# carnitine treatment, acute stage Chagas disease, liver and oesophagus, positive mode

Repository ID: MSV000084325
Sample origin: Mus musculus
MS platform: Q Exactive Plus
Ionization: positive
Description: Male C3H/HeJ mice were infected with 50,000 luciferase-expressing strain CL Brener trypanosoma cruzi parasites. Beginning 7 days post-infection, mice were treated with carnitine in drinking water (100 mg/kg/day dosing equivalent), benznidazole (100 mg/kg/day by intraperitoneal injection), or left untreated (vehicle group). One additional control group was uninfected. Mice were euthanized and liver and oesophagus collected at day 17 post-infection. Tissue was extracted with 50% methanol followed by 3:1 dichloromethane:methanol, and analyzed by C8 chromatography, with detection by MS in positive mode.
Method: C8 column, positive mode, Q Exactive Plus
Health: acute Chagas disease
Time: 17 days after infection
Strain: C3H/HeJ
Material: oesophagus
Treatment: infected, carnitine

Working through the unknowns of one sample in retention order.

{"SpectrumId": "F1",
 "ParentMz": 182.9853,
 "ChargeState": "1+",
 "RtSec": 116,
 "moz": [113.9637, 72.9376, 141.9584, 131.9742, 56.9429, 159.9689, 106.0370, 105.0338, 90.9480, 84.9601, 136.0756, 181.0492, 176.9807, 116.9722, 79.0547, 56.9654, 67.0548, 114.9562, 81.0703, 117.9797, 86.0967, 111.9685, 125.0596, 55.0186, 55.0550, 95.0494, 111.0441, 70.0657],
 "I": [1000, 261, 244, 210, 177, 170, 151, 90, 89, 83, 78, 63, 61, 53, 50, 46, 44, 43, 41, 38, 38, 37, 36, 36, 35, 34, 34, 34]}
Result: Likely iron adduct ion: FeC5H7N2O2+. Confidence 0.76.

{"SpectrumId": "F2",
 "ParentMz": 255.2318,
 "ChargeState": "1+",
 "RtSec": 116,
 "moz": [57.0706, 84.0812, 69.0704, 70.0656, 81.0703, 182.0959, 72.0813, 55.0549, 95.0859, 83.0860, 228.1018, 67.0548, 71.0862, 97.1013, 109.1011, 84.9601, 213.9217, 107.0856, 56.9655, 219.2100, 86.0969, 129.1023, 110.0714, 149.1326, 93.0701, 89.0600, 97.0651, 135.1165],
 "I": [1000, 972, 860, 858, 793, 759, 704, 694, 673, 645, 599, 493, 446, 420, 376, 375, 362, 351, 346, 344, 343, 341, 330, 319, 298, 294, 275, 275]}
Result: Low-mass fragments fit 95.0859 C7H11+, 81.0703 C6H9+, 69.0704 C5H9+, 57.0706 C4H9+, 55.0549 C4H7+.

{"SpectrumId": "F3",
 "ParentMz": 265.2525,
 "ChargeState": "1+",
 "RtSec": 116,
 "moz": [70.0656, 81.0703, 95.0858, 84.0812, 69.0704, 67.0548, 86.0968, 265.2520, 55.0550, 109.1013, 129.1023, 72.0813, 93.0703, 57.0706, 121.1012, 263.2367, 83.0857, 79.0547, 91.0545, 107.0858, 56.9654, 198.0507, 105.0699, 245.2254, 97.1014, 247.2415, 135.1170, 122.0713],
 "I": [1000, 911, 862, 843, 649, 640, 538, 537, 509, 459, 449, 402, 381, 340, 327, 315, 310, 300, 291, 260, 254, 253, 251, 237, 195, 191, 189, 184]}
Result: Low-mass fragments fit 95.0858 C7H11+, 81.0703 C6H9+, 69.0704 C5H9+, 67.0548 C5H7+, 55.0550 C4H7+.

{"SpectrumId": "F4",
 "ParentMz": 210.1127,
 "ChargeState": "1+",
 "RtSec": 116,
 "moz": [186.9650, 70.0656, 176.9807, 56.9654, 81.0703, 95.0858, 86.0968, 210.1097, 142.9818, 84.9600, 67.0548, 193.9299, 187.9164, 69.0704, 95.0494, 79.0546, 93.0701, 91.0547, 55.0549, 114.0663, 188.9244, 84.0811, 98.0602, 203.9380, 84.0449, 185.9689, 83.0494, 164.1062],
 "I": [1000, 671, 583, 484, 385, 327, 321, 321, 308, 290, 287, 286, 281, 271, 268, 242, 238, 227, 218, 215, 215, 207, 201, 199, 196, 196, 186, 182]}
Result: Precursor loses C5H7NO3 to 81.0703. Tentative composition C11H16NO3+. A better scan would help confirm this. Confidence 0.72.

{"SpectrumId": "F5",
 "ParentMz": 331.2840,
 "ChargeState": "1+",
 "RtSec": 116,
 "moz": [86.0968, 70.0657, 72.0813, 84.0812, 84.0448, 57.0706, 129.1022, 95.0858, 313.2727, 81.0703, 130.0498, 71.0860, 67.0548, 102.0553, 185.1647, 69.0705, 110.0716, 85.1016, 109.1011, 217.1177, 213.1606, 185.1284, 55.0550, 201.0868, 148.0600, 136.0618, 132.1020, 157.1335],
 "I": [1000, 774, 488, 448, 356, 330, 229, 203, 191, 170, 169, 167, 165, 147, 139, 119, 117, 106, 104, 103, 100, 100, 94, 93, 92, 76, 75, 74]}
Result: Low-mass fragments fit 86.0968 C5H12N+, 84.0812 C5H10N+, 84.0448 C4H6NO+, 72.0813 C4H10N+, 70.0657 C4H8N+.

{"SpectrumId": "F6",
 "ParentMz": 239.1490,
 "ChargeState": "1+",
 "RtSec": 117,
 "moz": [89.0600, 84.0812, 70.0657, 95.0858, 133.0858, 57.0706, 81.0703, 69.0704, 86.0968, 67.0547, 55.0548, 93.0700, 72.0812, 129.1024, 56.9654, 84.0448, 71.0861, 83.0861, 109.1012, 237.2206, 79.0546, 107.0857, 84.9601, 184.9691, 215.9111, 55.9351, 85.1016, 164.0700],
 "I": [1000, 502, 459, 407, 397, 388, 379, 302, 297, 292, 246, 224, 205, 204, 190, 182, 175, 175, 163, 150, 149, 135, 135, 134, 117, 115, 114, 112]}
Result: Low-mass fragments fit 89.0600 C4H9O2+, 84.0812 C5H10N+, 70.0657 C4H8N+, 69.0704 C5H9+, 57.0706 C4H9+.

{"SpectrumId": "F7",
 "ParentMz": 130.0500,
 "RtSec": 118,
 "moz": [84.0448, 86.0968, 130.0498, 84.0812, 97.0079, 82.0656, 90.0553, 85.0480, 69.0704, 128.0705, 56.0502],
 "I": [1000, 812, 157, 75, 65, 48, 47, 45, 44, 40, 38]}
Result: Precursor loses CH2O2 to 84.0448. [M+H]+ of C5H7NO3; probably Pyroglutamic acid, O=C1CCC(C(=O)O)N1 or a near isomer. Class: Carboxylic acids and derivatives. Confidence 0.78.
Structure candidates for C5H7NO3 [M+H]+, most likely first: Pyroglutamic acid, O=C1CCC(C(=O)O)N1, p=39% | 4-hydroxy-2,3-dihydro-1H-pyrrole-2-carboxylic acid, O=C(O)C1CC(O)=CN1, p=3% | none of these, p=58%

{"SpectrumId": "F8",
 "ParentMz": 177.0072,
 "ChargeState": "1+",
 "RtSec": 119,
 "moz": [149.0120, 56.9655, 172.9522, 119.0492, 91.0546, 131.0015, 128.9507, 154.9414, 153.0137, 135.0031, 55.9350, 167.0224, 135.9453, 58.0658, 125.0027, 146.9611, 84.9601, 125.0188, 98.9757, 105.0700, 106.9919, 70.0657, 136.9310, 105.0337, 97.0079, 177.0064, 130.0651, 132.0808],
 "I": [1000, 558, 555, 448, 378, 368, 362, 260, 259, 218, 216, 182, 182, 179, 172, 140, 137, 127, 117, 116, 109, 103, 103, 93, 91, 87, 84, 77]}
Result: Likely iron adduct ion: FeC2H9N4O2+. Confidence 0.94.
